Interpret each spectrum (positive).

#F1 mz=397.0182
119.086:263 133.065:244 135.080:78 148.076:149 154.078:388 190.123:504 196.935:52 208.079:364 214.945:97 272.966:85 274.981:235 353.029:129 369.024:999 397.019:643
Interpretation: Neutral losses: CO to 369.024, CO2 to 353.029. By mass alone: 135.080 C9H11O+, 119.086 C9H11+. RT 5.7 min.

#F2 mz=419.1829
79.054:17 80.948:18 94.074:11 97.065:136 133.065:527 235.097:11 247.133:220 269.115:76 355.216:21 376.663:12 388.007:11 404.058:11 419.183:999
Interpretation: Best ion formula, uncertain: C24H28NaO5+. Confidence 0.67. RT 5.7 min.
Peaks: 419.183 precursor; 269.115 C15H18NaO3+ (C9H10O2 lost); 247.133 C15H19O3+ (C9H9NaO2 lost); 133.065 C9H9O+; 97.065 C6H9O+

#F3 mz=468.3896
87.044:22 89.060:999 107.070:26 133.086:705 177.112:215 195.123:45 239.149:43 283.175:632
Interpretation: C24H54NO7+; most likely C24H50O7 as [M+NH4]+. No structure assigned. Class: Organooxygen compounds. Confidence 0.84. RT 5.7 min.
Possible structures for C24H50O7 [M+NH4]+ (probability): Hexaethylene glycol monododecyl ether, CCCCCCCCCCCCOCCOCCOCCOCCOCCOCCO: 0.38; CCCCCCCCCCC(C)OCCOCCOCCOCCOCCOCCO (in silico): 0.05; other: 0.57
Peaks: 283.175 C12H27O7+ (C12H27N lost); 239.149 C10H23O6+; 195.123 C8H19O5+

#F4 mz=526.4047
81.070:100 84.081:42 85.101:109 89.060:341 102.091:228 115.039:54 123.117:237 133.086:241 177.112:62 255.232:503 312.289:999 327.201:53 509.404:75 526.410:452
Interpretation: By mass alone: 133.086 C6H13O3+, 123.117 C9H15+, 115.039 C5H7O3+, 102.091 C5H12NO+, 89.060 C4H9O2+, 85.101 C6H13+, 81.070 C6H9+. Commonly read as 133.086 (polyethylene glycol unit), 89.060 (polyethylene glycol unit), though other structures fit. RT 5.7 min.

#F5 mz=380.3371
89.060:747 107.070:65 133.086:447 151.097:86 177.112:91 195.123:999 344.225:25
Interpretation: [M+NH4]+ of C20H42O5; a weak lead is 3,6,9,12-Tetraoxatetracosan-1-ol, CCCCCCCCCCCCOCCOCCOCCOCCO or something close to it. Confidence 0.69. RT 5.7 min.
Possible structures for C20H42O5 [M+NH4]+ (probability): 3,6,9,12-Tetraoxatetracosan-1-ol, CCCCCCCCCCCCOCCOCCOCCOCCO: 0.69; 2-[2-[2-(2-dodecan-2-yloxyethoxy)ethoxy]ethoxy]ethanol, CCCCCCCCCCC(C)OCCOCCOCCOCCO: 0.09; 2-[2-[2-(2-dodecan-3-yloxyethoxy)ethoxy]ethoxy]ethanol, CCCCCCCCCC(CC)OCCOCCOCCOCCO: 0.06; other: 0.16
Peaks: 195.123 C8H19O5+ (C12H27N lost); 151.097 C6H15O4+; 107.070 C4H11O3+

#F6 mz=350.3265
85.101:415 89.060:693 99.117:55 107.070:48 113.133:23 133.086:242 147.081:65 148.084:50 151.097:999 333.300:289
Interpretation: [M+NH4]+ of C19H40O4; a weak lead is 2-[2-(2-tridecoxyethoxy)ethoxy]ethanol, CCCCCCCCCCCCCOCCOCCOCCO or something close to it. Class: Organooxygen compounds. Confidence 0.57. RT 5.8 min.
Possible structures for C19H40O4 [M+NH4]+ (probability): 2-[2-(2-tridecoxyethoxy)ethoxy]ethanol, CCCCCCCCCCCCCOCCOCCOCCO: 0.57; other: 0.43
Peaks: 333.300 C19H41O4+ (NH3 lost); 151.097 C6H15O4+ (C13H29N lost); 107.070 C4H11O3+; 99.117 C7H15+; 85.101 C6H13+

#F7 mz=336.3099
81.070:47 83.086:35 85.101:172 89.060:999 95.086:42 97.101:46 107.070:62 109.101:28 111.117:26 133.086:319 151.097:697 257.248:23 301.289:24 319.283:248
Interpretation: [M+NH4]+ of C18H38O4; probably Triethylene Glycol Monododecyl Ether, CCCCCCCCCCCCOCCOCCOCCO or a near isomer. Confidence 0.72. RT 5.8 min.
Possible structures for C18H38O4 [M+NH4]+ (probability): Triethylene Glycol Monododecyl Ether, CCCCCCCCCCCCOCCOCCOCCO: 0.72; 2-[2-[2-(10-methylundecoxy)ethoxy]ethoxy]ethanol, CC(C)CCCCCCCCCOCCOCCOCCO: 0.06; 2-[2-[2-(3-methylundecoxy)ethoxy]ethoxy]ethanol, CCCCCCCCC(C)CCOCCOCCOCCO: 0.05; 2-[2-[2-(9-methylundecoxy)ethoxy]ethoxy]ethanol, CCC(C)CCCCCCCCOCCOCCOCCO: 0.04; 2-[2-[2-(5-methylundecoxy)ethoxy]ethoxy]ethanol, CCCCCCC(C)CCCCOCCOCCOCCO: 0.03; other: 0.10
Peaks: 319.283 C18H39O4+ (NH3 lost); 151.097 C6H15O4+ (C12H27N lost); 107.070 C4H11O3+; 97.101 C7H13+; 95.086 C7H11+; 85.101 C6H13+; 81.070 C6H9+

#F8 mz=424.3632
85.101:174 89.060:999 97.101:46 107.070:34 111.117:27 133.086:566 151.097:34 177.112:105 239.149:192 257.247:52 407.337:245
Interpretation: [M+NH4]+ of C22H46O6; probably Laureth-5, CCCCCCCCCCCCOCCOCCOCCOCCOCCO or a near isomer. Confidence 0.82. RT 5.8 min.
Possible structures for C22H46O6 [M+NH4]+ (probability): Laureth-5, CCCCCCCCCCCCOCCOCCOCCOCCOCCO: 0.82; other: 0.18
Peaks: 407.337 C22H47O6+ (NH3 lost); 239.149 C10H23O6+ (C12H27N lost); 97.101 C7H13+; 85.101 C6H13+

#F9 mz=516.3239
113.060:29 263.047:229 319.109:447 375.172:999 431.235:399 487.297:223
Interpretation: Best ion formula, uncertain: C32H42N3O3+. This scan alone may not settle the call. RT 5.8 min.

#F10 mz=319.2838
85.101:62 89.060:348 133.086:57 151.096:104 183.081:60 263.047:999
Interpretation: The ion is C18H39O4+. Much of the strong signal is not assigned to this ion. RT 5.8 min.

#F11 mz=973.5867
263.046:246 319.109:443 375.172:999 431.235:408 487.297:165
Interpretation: Best ion formula, uncertain: C58H87O8P2+. Confidence 0.83. RT 5.9 min.
Possible structures for C29H43O4P [2M+H]+ (probability): CC(C)(C)c1cc2c(c(C(C)(C)C)c1)OP(=O)(O)Oc1c(cc(C(C)(C)C)cc1C(C)(C)C)C2: 0.30; other: 0.70
Peaks: 431.235 C25H36O4P+; 375.172 C21H28O4P+; 319.109 C17H20O4P+; 263.046 C13H12O4P+

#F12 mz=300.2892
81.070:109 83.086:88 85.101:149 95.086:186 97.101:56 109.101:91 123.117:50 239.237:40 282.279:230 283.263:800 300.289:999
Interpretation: [M+H]+ of C18H37NO2; probably Palmitoylethanolamide, CCCCCCCCCCCCCCCC(=O)NCCO or a near isomer. Confidence 0.76. RT 5.9 min.
Possible structures for C18H37NO2 [M+H]+ (probability): Palmitoylethanolamide, CCCCCCCCCCCCCCCC(=O)NCCO: 0.76; 2-aminoethyl hexadecanoate, CCCCCCCCCCCCCCCC(=O)OCCN: 0.04; other: 0.20
Peaks: 300.289 precursor; 283.263 C18H35O2+ (NH3 lost); 282.279 C18H36NO+ (H2O lost); 239.237 C16H31O+ (C2H7NO lost); 123.117 C9H15+ (C9H23NO2 lost); 109.101 C8H13+ (C10H25NO2 lost); 97.101 C7H13+; 95.086 C7H11+; 85.101 C6H13+; 83.086 C6H11+; 81.070 C6H9+

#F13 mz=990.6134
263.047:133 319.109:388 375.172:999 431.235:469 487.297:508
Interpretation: Best ion formula, uncertain: C58H90NO8P2+. Another ion of the same compound would help confirm this. Confidence 0.71. RT 5.9 min.
Peaks: 431.235 C25H36O4P+; 375.172 C21H28O4P+; 319.109 C17H20O4P+; 263.047 C13H12O4P+

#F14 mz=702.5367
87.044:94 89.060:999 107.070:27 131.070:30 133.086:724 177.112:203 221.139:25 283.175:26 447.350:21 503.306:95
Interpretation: Best ion formula, uncertain: C35H76NO12+. Confidence 0.58. RT 5.9 min.
Possible structures for C35H72O12 [M+NH4]+ (probability): CCCCCCCCCCCCCOCCOCCOCCOCCOCCOCCOCCOCCOCCOCCOCCO: 0.41; other: 0.59
Peaks: 503.306 C22H47O12+ (C13H29N lost); 177.112 C8H17O4+; 133.086 C6H13O3+; 89.060 C4H9O2+; 87.044 C4H7O2+

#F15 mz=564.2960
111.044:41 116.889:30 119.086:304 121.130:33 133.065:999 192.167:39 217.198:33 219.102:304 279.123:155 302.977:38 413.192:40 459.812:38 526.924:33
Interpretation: Best ion formula, uncertain: C33H42NO7+. Confidence 0.52. RT 5.9 min.
Peaks: 279.123 C15H19O5+; 219.102 C13H15O3+; 133.065 C9H9O+; 119.086 C9H11+; 111.044 C6H7O2+

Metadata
Species: Homo sapiens
Acquired on: Q Exactive
Extract: methanol-water (1:1)
Method: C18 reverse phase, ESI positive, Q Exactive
Clinical group: no disease reported
Material: tooth powder
Study: phase2 1000 teeth
Keywords: Teeth, Stains
